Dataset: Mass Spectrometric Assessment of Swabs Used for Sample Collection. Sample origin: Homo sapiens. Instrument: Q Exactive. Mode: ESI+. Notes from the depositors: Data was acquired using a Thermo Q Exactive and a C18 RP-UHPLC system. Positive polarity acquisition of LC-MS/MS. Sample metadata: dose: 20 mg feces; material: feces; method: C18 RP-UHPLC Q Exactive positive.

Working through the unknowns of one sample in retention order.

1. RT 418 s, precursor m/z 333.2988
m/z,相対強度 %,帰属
57.0704,92,C4H9+
71.0858,88,C5H11+
85.1013,56,C6H13+
89.0598,100,
99.1169,4,C7H15+
107.0704,8,C4H11O3+
133.0859,19,
149.0597,17,
150.0631,8,
151.0966,54,C6H15O4+
Result: Tentatively 2-[2-(2-tridecoxyethoxy)ethoxy]ethanol, CCCCCCCCCCCCCOCCOCCOCCO or a related isomer (C19H40O4, [M+H]+). (p = 0.65).
Structure candidates for C19H40O4 [M+H]+, most likely first: 2-[2-(2-tridecoxyethoxy)ethoxy]ethanol, CCCCCCCCCCCCCOCCOCCOCCO (0.65) | 2-[2-[2-(11-methyldodecoxy)ethoxy]ethoxy]ethanol, CC(C)CCCCCCCCCCOCCOCCOCCO (0.04) | none of these (0.31)

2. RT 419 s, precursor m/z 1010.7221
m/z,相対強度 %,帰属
57.0704,29,C4H9+
71.0858,29,C5H11+
73.0650,11,C4H9O+
85.1013,17,C6H13+
87.0441,21,C4H7O2+
89.0598,100,C4H9O2+
117.0910,11,C6H13O2+
133.0859,52,C6H13O3+
177.1124,13,C8H17O4+
447.3471,4,C28H47O4+
Result: Likely formula C49H100O19 ([M+NH4]+, ion C49H104NO19+). (p = 0.84).
Structure candidates for C49H100O19 [M+NH4]+, most likely first: CCCCCCCCCCCCCOCCOCCOCCOCCOCCOCCOCCOCCOCCOCCOCCOCCOCCOCCOCCOCCOCCOCCO (0.18) | CC(C)CCCCCCCCCCOCCOCCOCCOCCOCCOCCOCCOCCOCCOCCOCCOCCOCCOCCOCCOCCOCCOCCO (0.05) | none of these (0.77)

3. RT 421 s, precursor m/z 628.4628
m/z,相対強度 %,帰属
57.0704,38,C4H9+
71.0858,38,C5H11+
85.1013,25,C6H13+
87.0441,22,C4H7O2+
89.0597,70,C4H9O2+
103.0390,100,C4H7O3+
103.0754,11,C5H11O2+
133.0860,47,C6H13O3+
147.0651,11,C6H11O4+
177.1121,12,C8H17O4+
Result: Tentatively CCCCCCCCCCCCCOCCOCCOCCOCCOCCOCCOCCOCCOCC(=O)O or a related isomer (C31H62O11, [M+NH4]+). (p = 0.57).
Structure candidates for C31H62O11 [M+NH4]+, most likely first: CCCCCCCCCCCCCOCCOCCOCCOCCOCCOCCOCCOCCOCC(=O)O (0.57) | none of these (0.43)

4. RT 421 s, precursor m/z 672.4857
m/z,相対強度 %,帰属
57.0704,36,C4H9+
71.0858,41,C5H11+
85.1013,29,C6H13+
87.0441,23,C4H7O2+
89.0597,66,C4H9O2+
103.0390,100,C4H7O3+
131.0706,9,C6H11O3+
133.0859,44,C6H13O3+
147.0654,10,C6H11O4+
177.1120,13,C8H17O4+
Result: Tentatively CCCCCCCCCCCCCOCCOCCOCCOCCOCCOCCOCCOCCOCCOCC(=O)O or a related isomer (C33H66O12, [M+NH4]+). (p = 0.53).
Structure candidates for C33H66O12 [M+NH4]+, most likely first: CCCCCCCCCCCCCOCCOCCOCCOCCOCCOCCOCCOCCOCCOCC(=O)O (0.53) | none of these (0.47)

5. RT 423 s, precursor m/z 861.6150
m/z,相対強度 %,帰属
57.0703,28,C4H9+
71.0858,28,C5H11+
73.0651,9,C4H9O+
85.1012,22,C6H13+
87.0441,24,C4H7O2+
89.0597,100,C4H9O2+
117.0910,10,C6H13O2+
133.0859,54,C6H13O3+
177.1124,11,C8H17O4+
371.1870,6,C22H27O5+
Result: Tentatively CCCCCCCCCCCCCOCCOCCOCCOCCOCCOCCOCCOCCOCCOCCOCCOCCOCCOCCOCCO or a related isomer (C43H88O16, [M+H]+). Likely class: Organooxygen compounds. (p = 0.58).
Structure candidates for C43H88O16 [M+H]+, most likely first: CCCCCCCCCCCCCOCCOCCOCCOCCOCCOCCOCCOCCOCCOCCOCCOCCOCCOCCOCCO (0.58) | CC(C)CCCCCCCCCCOCCOCCOCCOCCOCCOCCOCCOCCOCCOCCOCCOCCOCCOCCOCCO (0.12) | none of these (0.30)

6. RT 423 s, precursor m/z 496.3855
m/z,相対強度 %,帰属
57.0704,40,C4H9+
71.0858,41,C5H11+
85.1013,26,C6H13+
87.0442,26,C4H7O2+
89.0598,69,C4H9O2+
103.0390,100,C4H7O3+
103.0754,18,C5H11O2+
131.0704,14,C6H11O3+
133.0859,37,C6H13O3+
297.1541,22,C12H25O8+
Result: Tentatively CCCCCCCCCCCCCOCCOCCOCCOCCOCCOCC(=O)O or a related isomer (C25H50O8, [M+NH4]+). Likely class: Carboxylic acids and derivatives. (p = 0.60).
Structure candidates for C25H50O8 [M+NH4]+, most likely first: CCCCCCCCCCCCCOCCOCCOCCOCCOCCOCC(=O)O (0.60) | none of these (0.40)

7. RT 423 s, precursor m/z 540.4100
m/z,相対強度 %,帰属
57.0703,33,C4H9+
71.0858,36,C5H11+
85.1013,22,C6H13+
87.0441,23,C4H7O2+
89.0597,59,C4H9O2+
103.0390,100,C4H7O3+
103.0752,15,C5H11O2+
133.0859,41,C6H13O3+
147.0652,12,C6H11O4+
341.1806,13,C14H29O9+
Result: Tentatively CCCCCCCCCCCCCOCCOCCOCCOCCOCCOCCOCC(=O)O or a related isomer (C27H54O9, [M+NH4]+). (p = 0.68).
Structure candidates for C27H54O9 [M+NH4]+, most likely first: CCCCCCCCCCCCCOCCOCCOCCOCCOCCOCCOCC(=O)O (0.68) | none of these (0.32)

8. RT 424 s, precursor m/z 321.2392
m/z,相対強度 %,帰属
57.0703,3,C4H9+
69.0701,1,
71.0130,4,C3H3O2+
81.0700,1,
89.0234,30,C3H5O3+
90.0266,1,
95.0855,1,
145.0859,13,C7H13O3+
146.0892,2,
321.2399,100,C18H34NaO3+ precursor
Result: Likely formula C18H34O3 ([M+Na]+, ion C18H34NaO3+). Likely class: Fatty Acyls. This ion alone may not settle the call. (p = 0.78)

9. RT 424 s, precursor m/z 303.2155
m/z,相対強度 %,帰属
57.0703,10,C4H9+
71.0130,16,C3H3O2+
89.0233,100,C3H5O3+
90.0267,2,
145.0859,24,C7H13O3+
Result: Tentatively dibutyl 2-butoxybutanedioate, CCCCOC(=O)CC(OCCCC)C(=O)OCCCC (C16H30O5, [M+H]+). (p = 0.60).
Structure candidates for C16H30O5 [M+H]+, most likely first: dibutyl 2-butoxybutanedioate, CCCCOC(=O)CC(OCCCC)C(=O)OCCCC (0.60) | bis(2-methylpropyl) 2-(2-methylpropoxy)butanedioate, CC(C)COC(=O)CC(OCC(C)C)C(=O)OCC(C)C (0.09) | none of these (0.31)

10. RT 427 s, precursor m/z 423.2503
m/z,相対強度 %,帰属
57.0704,2,
134.9839,3,
152.9948,20,C3H6O5P+
162.9792,20,C4H4O5P+
180.9897,100,C4H6O6P+
181.9931,2,
199.0002,5,C4H8O7P+
237.0523,11,C8H14O6P+
293.1142,3,
311.1250,3,
Result: Tentatively dibutyl 2-dibutoxyphosphorylbutanedioate, CCCCOC(=O)CC(C(=O)OCCCC)P(=O)(OCCCC)OCCCC (C20H39O7P, [M+H]+). (p = 0.63).
Structure candidates for C20H39O7P [M+H]+, most likely first: dibutyl 2-dibutoxyphosphorylbutanedioate, CCCCOC(=O)CC(C(=O)OCCCC)P(=O)(OCCCC)OCCCC (0.63) | none of these (0.37)

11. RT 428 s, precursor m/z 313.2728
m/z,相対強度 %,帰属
55.0547,17,C4H7+
57.0703,12,C4H9+
67.0546,45,C5H7+
69.0702,27,C5H9+
81.0701,77,C6H9+
83.0857,43,C6H11+
95.0855,100,C7H11+
97.1012,36,C7H13+
109.1012,48,C8H13+
123.1168,20,C9H15+
Result: A weak lead: MG 16:0, C19H38O4, [M+H-H2O]+. (p = 0.63)

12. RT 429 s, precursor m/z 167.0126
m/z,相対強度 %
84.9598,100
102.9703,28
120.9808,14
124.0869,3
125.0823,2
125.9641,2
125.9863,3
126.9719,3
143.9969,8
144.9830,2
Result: Likely inorganic or metal-containing ion. (p = 0.80)

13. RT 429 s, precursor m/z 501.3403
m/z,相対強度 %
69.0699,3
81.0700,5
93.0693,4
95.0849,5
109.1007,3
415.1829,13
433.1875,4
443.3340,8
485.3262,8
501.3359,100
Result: Low-mass fragments fit 109.1007 C8H13+, 95.0849 C7H11+, 93.0693 C7H9+, 81.0700 C6H9+, 69.0699 C5H9+. Formula: undetermined. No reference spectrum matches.

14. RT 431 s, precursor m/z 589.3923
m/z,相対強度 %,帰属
71.0858,2,C5H11+
81.0700,6,C6H9+
89.0599,3,C4H9O2+
93.0697,5,C7H9+
95.0853,5,C7H11+
105.0335,12,C7H5O+
107.0855,2,C8H11+
163.0755,47,C10H11O2+
531.3874,13,
589.3912,100,C29H58NaO10+ precursor
Result: Likely formula C29H58O10 ([M+Na]+, ion C29H58NaO10+). A better scan would help confirm this. (p = 0.81).
Structure candidates for C29H58O10 [M+Na]+, most likely first: CCCCCCCCCCCCCOCCOCCOCCOCCOCCOCCOCCOCC(=O)O (0.40) | none of these (0.60)

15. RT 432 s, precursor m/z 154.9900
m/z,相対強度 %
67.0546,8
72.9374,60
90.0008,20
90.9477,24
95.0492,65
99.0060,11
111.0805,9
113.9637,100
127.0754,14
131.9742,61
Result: Probably not a sample metabolite as such: iron adduct ion, FeC4H7N2O+. (p = 0.93)

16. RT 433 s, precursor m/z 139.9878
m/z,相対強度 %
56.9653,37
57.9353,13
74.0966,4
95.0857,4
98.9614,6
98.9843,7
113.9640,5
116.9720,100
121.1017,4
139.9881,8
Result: Likely inorganic or metal-containing ion. (p = 0.80)

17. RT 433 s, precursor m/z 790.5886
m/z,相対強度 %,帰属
57.0704,23,C4H9+
71.0859,26,C5H11+
73.0651,8,C4H9O+
85.1013,17,C6H13+
87.0442,15,C4H7O2+
89.0598,100,C4H9O2+
117.0911,9,C6H13O2+
131.0705,4,C6H11O3+
133.0860,51,C6H13O3+
177.1122,16,C8H17O4+
Result: Likely formula C39H80O14 ([M+NH4]+, ion C39H84NO14+). Likely class: Organooxygen compounds. (p = 0.90).
Structure candidates for C39H80O14 [M+NH4]+, most likely first: CCCCCCCCCCCCCOCCOCCOCCOCCOCCOCCOCCOCCOCCOCCOCCOCCOCCO (0.26) | CC(C)CCCCCCCCCCOCCOCCOCCOCCOCCOCCOCCOCCOCCOCCOCCOCCOCCO (0.05) | none of these (0.69)

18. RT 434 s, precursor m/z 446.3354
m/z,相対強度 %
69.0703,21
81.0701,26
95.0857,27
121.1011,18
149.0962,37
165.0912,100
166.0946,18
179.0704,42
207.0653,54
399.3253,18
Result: Low-mass fragments fit 121.1011 C9H13+, 95.0857 C7H11+, 81.0701 C6H9+, 69.0703 C5H9+. Formula candidates: C24H45N3NaO3+ (91% of fragment height). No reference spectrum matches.

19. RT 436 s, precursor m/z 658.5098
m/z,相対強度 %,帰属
57.0704,23,C4H9+
71.0859,25,C5H11+
73.0651,6,C4H9O+
85.1013,17,C6H13+
87.0442,8,C4H7O2+
89.0598,100,C4H9O2+
117.0910,6,C6H13O2+
133.0860,53,C6H13O3+
177.1123,16,C8H17O4+
183.2106,3,
Result: Tentatively C13-Alcohol-10-ethoxylate, CCCCCCCCCCCCCOCCOCCOCCOCCOCCOCCOCCOCCOCCOCCO or a related isomer (C33H68O11, [M+NH4]+). (p = 0.53).
Structure candidates for C33H68O11 [M+NH4]+, most likely first: C13-Alcohol-10-ethoxylate, CCCCCCCCCCCCCOCCOCCOCCOCCOCCOCCOCCOCCOCCOCCO (0.38) | CC(C)CCCCCCCCCCOCCOCCOCCOCCOCCOCCOCCOCCOCCOCCO (0.04) | none of these (0.58)

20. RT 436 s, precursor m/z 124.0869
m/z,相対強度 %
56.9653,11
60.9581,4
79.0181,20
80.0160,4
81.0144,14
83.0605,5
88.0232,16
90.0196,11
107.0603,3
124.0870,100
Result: Ion formula probably C6H10N3+.

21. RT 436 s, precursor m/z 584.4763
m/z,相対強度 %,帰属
57.0704,34,C4H9+
71.0858,33,C5H11+
85.1013,24,C6H13+
87.0441,26,C4H7O2+
89.0598,100,C4H9O2+
103.0390,64,C4H7O3+
103.0755,7,C5H11O2+
131.0704,7,C6H11O3+
133.0860,57,C6H13O3+
177.1123,18,C8H17O4+
Result: Tentatively CCCCCCCCCCCCCCOCCOCCOCCOCCOCCOCCOCCOCCO or a related isomer (C30H62O9, [M+NH4]+). (p = 0.50).
Structure candidates for C30H62O9 [M+NH4]+, most likely first: CCCCCCCCCCCCCCOCCOCCOCCOCCOCCOCCOCCOCCO (0.50) | none of these (0.50)

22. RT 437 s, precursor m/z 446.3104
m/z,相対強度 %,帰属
81.0700,8,C6H9+
95.0857,8,C7H11+
125.0600,9,C7H9O2+
165.0911,77,C10H13O2+
166.0946,11,
179.0703,61,C10H11O3+
197.0805,11,C10H13O4+
207.0653,100,C11H11O4+
225.0760,22,C11H13O5+
281.1383,32,
Result: Likely formula C23H40O7 ([M+NH4]+, ion C23H44NO7+). (p = 0.74)

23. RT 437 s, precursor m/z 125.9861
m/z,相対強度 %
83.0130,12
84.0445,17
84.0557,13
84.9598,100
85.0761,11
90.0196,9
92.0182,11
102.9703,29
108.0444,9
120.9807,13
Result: Probably not a sample metabolite as such: calcium adduct ion, CaC3H4NO2+. (p = 0.65)

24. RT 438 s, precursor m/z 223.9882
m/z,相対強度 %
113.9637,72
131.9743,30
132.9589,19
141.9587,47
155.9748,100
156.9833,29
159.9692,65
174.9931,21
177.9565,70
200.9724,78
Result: Likely inorganic or metal-containing ion. (p = 0.80)

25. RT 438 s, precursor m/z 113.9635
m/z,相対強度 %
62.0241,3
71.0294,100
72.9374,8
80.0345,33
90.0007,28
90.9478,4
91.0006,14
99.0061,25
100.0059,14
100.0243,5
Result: Probably not a sample metabolite as such: iron adduct ion, FeC2H4NO+. A better scan would help confirm this. (p = 0.88)

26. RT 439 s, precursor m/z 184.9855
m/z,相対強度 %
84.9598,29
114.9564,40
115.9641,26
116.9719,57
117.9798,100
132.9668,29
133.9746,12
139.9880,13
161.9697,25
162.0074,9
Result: Likely inorganic or metal-containing ion. (p = 0.80)

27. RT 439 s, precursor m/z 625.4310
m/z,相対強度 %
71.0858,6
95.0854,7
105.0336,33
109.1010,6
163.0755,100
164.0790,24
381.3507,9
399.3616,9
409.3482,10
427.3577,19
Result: Low-mass fragments fit 109.1010 C8H13+, 95.0854 C7H11+, 71.0858 C5H11+. Formula: undetermined. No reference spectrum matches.

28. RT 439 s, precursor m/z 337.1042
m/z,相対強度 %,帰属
67.0546,14,C5H7+
69.0338,11,C4H5O+
79.0543,12,C6H7+
81.0701,20,C6H9+
93.0700,19,C7H9+
95.0856,24,C7H11+
109.1012,12,C8H13+
121.1012,12,C9H13+
193.1225,46,
337.1044,100,C18H18NaO5+ precursor
Result: Likely formula C18H18O5 ([M+Na]+, ion C18H18NaO5+). A better scan would help confirm this. (p = 0.72)

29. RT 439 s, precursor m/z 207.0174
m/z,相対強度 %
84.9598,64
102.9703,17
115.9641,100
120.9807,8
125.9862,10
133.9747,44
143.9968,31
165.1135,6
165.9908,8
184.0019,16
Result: Likely inorganic or metal-containing ion. (p = 0.80)

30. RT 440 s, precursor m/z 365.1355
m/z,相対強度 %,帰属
57.0703,29,C4H9+
71.0858,24,C5H11+
85.1013,19,C6H13+
87.0440,10,C4H7O2+
89.0598,32,
103.0388,19,C4H7O3+
107.0704,17,C4H11O3+
151.0966,26,C6H15O4+
165.0757,10,C6H13O5+
365.1361,100,C20H22NaO5+ precursor
Result: Ion formula probably C20H22NaO5+. (p = 0.66)
